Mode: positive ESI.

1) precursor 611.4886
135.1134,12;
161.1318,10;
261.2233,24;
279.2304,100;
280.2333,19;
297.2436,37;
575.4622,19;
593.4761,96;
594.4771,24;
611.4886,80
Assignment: Ion formula probably C36H67O7+. A better scan would help confirm this. Observed at 9.7 min.
Peak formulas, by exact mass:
161.1318 = C12H17+
279.2304 = C18H31O2+
593.4761 = C36H65O6+
611.4886 = precursor

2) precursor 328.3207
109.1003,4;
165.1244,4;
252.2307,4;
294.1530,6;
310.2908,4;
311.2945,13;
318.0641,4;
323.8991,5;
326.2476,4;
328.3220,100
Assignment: The ion is C20H42NO2+. Observed at 9.7 min.

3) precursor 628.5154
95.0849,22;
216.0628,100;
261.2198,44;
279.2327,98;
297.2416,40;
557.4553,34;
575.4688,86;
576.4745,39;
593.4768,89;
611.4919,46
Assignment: Losses from the precursor: H2O + NH3 to 593.4768. Low-mass fragments fit 95.0849 C7H11+. No formula scored well. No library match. Observed at 9.7 min.

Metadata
Organism or sample type: Mus musculus
Mass spectrometer: maXis
Treatment: poly I:C, Streptococcus
Material: feces
Project: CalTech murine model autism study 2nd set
